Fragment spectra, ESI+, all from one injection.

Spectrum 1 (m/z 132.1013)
[51.0224, 11] = C4H3+ loss of C2H11NO2
[54.9460, 11]
[55.0535, 6] = C4H7+ loss of C2H7NO2
[55.9326, 15]
[58.0643, 100] = C3H8N+ loss of C3H6O2
[59.0697, 7]
[67.0410, 5]
[71.9302, 7]
[72.9345, 7]
[73.0242, 4]
[77.0364, 9]
[78.0321, 4]
[87.9050, 7]
[91.0416, 6]
[91.0542, 7]
[103.0521, 4]
[104.0448, 7]
Interpretation: Ion formula C6H14NO2+; adduct and structure open. Class: Carboxylic acids and derivatives. This scan alone may not settle the call. Confidence 0.98. RT 1.5 min.

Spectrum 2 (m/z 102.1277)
[51.0232, 70]
[58.0652, 100] = C3H8N+ loss of C3H8
[59.0657, 6]
[76.0196, 9]
[77.0384, 21]
Interpretation: Likely formula C6H15N ([M+H]+, ion C6H16N+). Class: Organonitrogen compounds. Confidence 0.89. RT 1.4 min.
Ranked candidates for C6H15N [M+H]+: Triethylamine, CCN(CC)CC, p=0.25; 1,3-Dimethylbutylamine, CC(C)CC(C)N, p=0.11; N,N-dimethylbutylamine, CCCCN(C)C, p=0.09; something else, p=0.55

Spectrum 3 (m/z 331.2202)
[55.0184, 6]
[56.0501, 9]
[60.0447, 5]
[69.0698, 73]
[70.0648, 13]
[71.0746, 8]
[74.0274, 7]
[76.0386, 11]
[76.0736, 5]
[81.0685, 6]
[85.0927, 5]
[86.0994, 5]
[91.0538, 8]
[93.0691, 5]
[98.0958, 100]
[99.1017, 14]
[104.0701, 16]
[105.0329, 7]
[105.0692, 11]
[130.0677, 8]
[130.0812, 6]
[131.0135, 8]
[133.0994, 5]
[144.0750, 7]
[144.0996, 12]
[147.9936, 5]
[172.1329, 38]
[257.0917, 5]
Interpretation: Tentative formulas, best first: C16H31N2O5+ 0.12. Low-mass fragments fit 104.0701 C4H10NO2+, 98.0958 C6H12N+, 76.0386 C2H6NO2+, 70.0648 C4H8N+, 69.0698 C5H9+, 56.0501 C3H6N+, 55.0184 C3H3O+. RT 1.5 min.

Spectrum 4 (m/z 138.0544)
[53.0370, 22] = C4H5+ loss of C3H3NO2
[54.0329, 66] = C3H4N+ loss of C4H4O2
[55.0527, 48] = C4H7+ loss of C3HNO2
[55.9326, 6]
[56.0123, 40] = C2H2NO+ loss of C5H6O
[56.0488, 5] = C3H6N+ loss of C4H2O2
[57.9337, 21]
[60.9854, 100]
[62.9802, 17]
[65.0376, 98] = C5H5+ loss of C2H3NO2
[67.0410, 36]
[67.0524, 53]
[68.0484, 7] = C4H6N+ loss of C3H2O2
[79.0396, 56]
[81.0575, 21]
[81.9363, 28]
[82.0650, 18] = C5H8N+ loss of C2O2
[87.9588, 6]
[89.0380, 14]
[92.0455, 14]
[93.0540, 23]
[94.0634, 12]
[110.0604, 54] = C6H8NO+ loss of CO
[111.0084, 12]
[115.0530, 16]
Interpretation: Ion formula C7H8NO2+; adduct and structure open. Confidence 0.96. RT 1.4 min.

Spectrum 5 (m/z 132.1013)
[55.9338, 19]
[56.9396, 7]
[58.0646, 100] = C3H8N+ loss of C3H6O2
[59.0708, 20]
[72.9364, 6]
[77.0388, 16]
[117.0561, 9]
Interpretation: Likely formula C6H13NO2 ([M+H]+, ion C6H14NO2+). Class: Carboxylic acids and derivatives. Confidence 0.71. RT 1.5 min.

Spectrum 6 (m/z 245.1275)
[57.0197, 13]
[67.0454, 7]
[70.0656, 100] = C4H8N+
[71.0673, 8]
[79.0536, 17] = C6H7+
[82.0620, 11]
[85.0307, 21]
[91.0527, 12] = C7H7+
[98.0233, 8] = C4H4NO2+
[98.0611, 11] = C5H8NO+
[101.9320, 7]
[103.0519, 10]
[106.0617, 7]
[107.0468, 5]
[109.0791, 6]
[112.0252, 11]
[120.0804, 58] = C8H10N+
[125.0712, 10] = C6H9N2O+
[130.0235, 5]
[136.0626, 7]
[144.0777, 7]
[153.0645, 14] = C7H9N2O2+ loss of C7H8
[154.0838, 9]
[155.0732, 7]
[158.0445, 6]
[171.0951, 6]
[204.0836, 7]
[213.0752, 5]
Interpretation: Likely formula C14H16N2O2 ([M+H]+, ion C14H17N2O2+). Class: Carboxylic acids and derivatives. Confidence 0.86. RT 1.4 min.
Ranked candidates for C14H16N2O2 [M+H]+: cyclo(L-Phe-D-Pro), O=C1NC(Cc2ccccc2)C(=O)N2CCCC12, p=0.15; Cc1ccccc1C1C(=O)NC(=O)C2CCCN21, p=0.08; something else, p=0.77

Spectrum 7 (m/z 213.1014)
[53.0411, 33]
[65.0398, 32] = C5H5+
[70.0344, 37]
[70.0660, 22] = C4H8N+
[77.0391, 35] = C6H5+
[83.0453, 38]
[84.0798, 31]
[84.9721, 17]
[89.0362, 21]
[91.0551, 66] = C7H7+
[98.0977, 22]
[104.0518, 34]
[115.0539, 23] = C9H7+ loss of C4H6N2O
[116.0507, 100] = C8H6N+ loss of C5H7NO
[117.0581, 33]
[118.0652, 73] = C8H8N+ loss of C5H5NO
[128.0613, 27]
[130.0653, 18] = C9H8N+ loss of C4H5NO
[143.0589, 21] = C9H7N2+ loss of C4H6O
[144.0687, 26]
[144.0800, 47] = C10H10N+ loss of C3H3NO
[145.0806, 24]
[157.0750, 35] = C10H9N2+ loss of C3H4O
[158.0835, 34]
[170.0771, 34]
[171.0566, 33] = C10H7N2O+ loss of C3H6
[186.1298, 19]
[213.1008, 25] = C13H13N2O+ precursor
Interpretation: Ion formula probably C13H13N2O+. Confidence 0.64. RT 1.6 min.

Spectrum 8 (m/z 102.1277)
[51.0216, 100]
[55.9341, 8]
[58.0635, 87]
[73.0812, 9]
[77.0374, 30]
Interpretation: Ion formula C6H16N+; adduct and structure open. This scan alone may not settle the call. Some main peaks are unassigned, so the spectrum may be mixed. RT 1.5 min.

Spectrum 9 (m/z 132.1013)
[51.0233, 7] = C4H3+ loss of C2H11NO2
[53.9392, 4]
[55.9347, 12]
[56.9423, 5]
[58.0654, 100] = C3H8N+ loss of C3H6O2
[59.0725, 12]
[72.9371, 8]
[77.0373, 9]
[78.0447, 4]
Interpretation: Likely formula C6H13NO2 ([M+H]+, ion C6H14NO2+). Class: Carboxylic acids and derivatives. Confidence 0.71. RT 1.4 min.

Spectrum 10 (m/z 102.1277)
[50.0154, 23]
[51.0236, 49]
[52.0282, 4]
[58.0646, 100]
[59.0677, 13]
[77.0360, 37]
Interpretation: Likely formula C6H15N ([M+H]+, ion C6H16N+). RT 1.4 min.

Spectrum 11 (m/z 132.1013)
[52.0265, 4]
[55.9350, 14]
[58.0654, 100] = C3H8N+ loss of C3H6O2
[72.9358, 9]
[73.0288, 5] = C3H5O2+ loss of C3H9N
[77.0411, 13]
[90.0414, 5]
[91.0505, 5]
[106.0596, 5]
Interpretation: Ion formula C6H14NO2+; adduct and structure open. Class: Carboxylic acids and derivatives. This scan alone may not settle the call. Confidence 0.98. RT 1.5 min.

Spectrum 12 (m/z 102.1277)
[50.0144, 10]
[51.0222, 17]
[56.0474, 10]
[58.0653, 100] = C3H8N+ loss of C3H8
[77.0372, 5]
Interpretation: Likely Triethylamine, CCN(CC)CC (C6H15N, [M+H]+). Class: Organonitrogen compounds. Confidence 0.76. RT 1.5 min.
Ranked candidates for C6H15N [M+H]+: Triethylamine, CCN(CC)CC, p=0.76; something else, p=0.24

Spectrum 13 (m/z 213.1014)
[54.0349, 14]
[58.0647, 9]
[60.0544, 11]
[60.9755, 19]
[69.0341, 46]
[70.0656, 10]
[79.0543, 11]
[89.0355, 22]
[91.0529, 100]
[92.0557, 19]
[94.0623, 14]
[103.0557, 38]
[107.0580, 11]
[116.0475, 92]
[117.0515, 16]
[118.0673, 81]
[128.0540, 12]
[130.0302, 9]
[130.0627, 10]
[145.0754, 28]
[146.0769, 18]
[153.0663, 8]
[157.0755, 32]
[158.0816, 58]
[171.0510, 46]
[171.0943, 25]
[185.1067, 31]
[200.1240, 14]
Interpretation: Likely formula C13H12N2O ([M+H]+, ion C13H13N2O+). Some main peaks are unassigned, so the spectrum may be mixed. RT 1.5 min.

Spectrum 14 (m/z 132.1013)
[51.0235, 8] = C4H3+ loss of C2H11NO2
[55.9340, 10]
[56.0489, 4] = C3H6N+ loss of C3H8O2
[56.9424, 5]
[58.0648, 100] = C3H8N+ loss of C3H6O2
[59.0716, 15]
[60.0792, 4] = C3H10N+ loss of C3H4O2
[73.0263, 13]
[77.0367, 11]
[78.0345, 10]
[78.0426, 6]
[90.8986, 6]
[91.0525, 10]
[92.0541, 10]
Interpretation: Ion formula C6H14NO2+; adduct and structure open. Class: Carboxylic acids and derivatives. This scan alone may not settle the call. Confidence 0.98. RT 1.5 min.

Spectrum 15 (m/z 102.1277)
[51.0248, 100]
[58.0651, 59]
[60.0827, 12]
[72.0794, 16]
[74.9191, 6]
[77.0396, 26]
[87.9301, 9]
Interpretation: Ion formula C6H16N+; adduct and structure open. This scan alone may not settle the call. Some main peaks are unassigned, so the spectrum may be mixed. RT 1.4 min.

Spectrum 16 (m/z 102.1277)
[51.0231, 29]
[58.0657, 100] = C3H8N+ loss of C3H8
[59.0650, 8]
[76.0191, 5]
[77.0415, 9]
Interpretation: Likely Triethylamine, CCN(CC)CC (C6H15N, [M+H]+). Class: Organonitrogen compounds. Confidence 0.76. RT 1.5 min.
Ranked candidates for C6H15N [M+H]+: Triethylamine, CCN(CC)CC, p=0.76; something else, p=0.24

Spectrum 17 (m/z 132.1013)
[51.0236, 16] = C4H3+ loss of C2H11NO2
[53.0374, 4] = C4H5+ loss of C2H9NO2
[55.9354, 9]
[56.9422, 5]
[58.0660, 100] = C3H8N+ loss of C3H6O2
[59.0710, 7]
[72.9354, 5]
[77.0398, 15]
Interpretation: Ion formula C6H14NO2+; adduct and structure open. Class: Carboxylic acids and derivatives. This scan alone may not settle the call. Confidence 0.98. RT 1.5 min.

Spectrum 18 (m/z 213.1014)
[55.0178, 23] = C3H3O+
[55.0388, 31]
[69.0309, 37]
[70.0621, 15]
[79.0193, 21]
[89.0336, 22]
[91.0527, 100] = C7H7+
[92.0532, 20]
[103.0517, 12]
[105.0704, 22] = C8H9+
[105.9650, 12]
[115.0496, 18]
[116.0481, 81] = C8H6N+ loss of C5H7NO
[116.9304, 14]
[117.0568, 46]
[118.0656, 90] = C8H8N+ loss of C5H5NO
[127.0560, 12]
[134.0061, 16]
[143.0609, 24] = C9H7N2+ loss of C4H6O
[144.0686, 27]
[145.0749, 34] = C9H9N2+ loss of C4H4O
[146.0784, 23]
[152.0666, 12]
[157.0761, 63] = C10H9N2+ loss of C3H4O
[158.0818, 61]
[168.0790, 14] = C12H10N+ loss of CH3NO
[171.0565, 57] = C10H7N2O+ loss of C3H6
[185.1020, 26]
Interpretation: Ion formula probably C13H13N2O+. Confidence 0.59. RT 1.5 min.

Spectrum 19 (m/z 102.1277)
[50.0128, 11]
[51.0229, 81]
[58.0645, 100] = C3H8N+ loss of C3H8
Interpretation: Likely Triethylamine, CCN(CC)CC (C6H15N, [M+H]+). Class: Organonitrogen compounds. Confidence 0.76. RT 1.4 min.
Ranked candidates for C6H15N [M+H]+: Triethylamine, CCN(CC)CC, p=0.76; something else, p=0.24

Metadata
Study organism: Marine sponges, algae and tunicates
Study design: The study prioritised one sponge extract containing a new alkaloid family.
Material: marine sponge n-BuOH extract
Extract: n-BuOH partition of EtOH extract
Method: UPLC-QTOF MS/MS, Agilent 6545
Title: Marine Specimens Lab
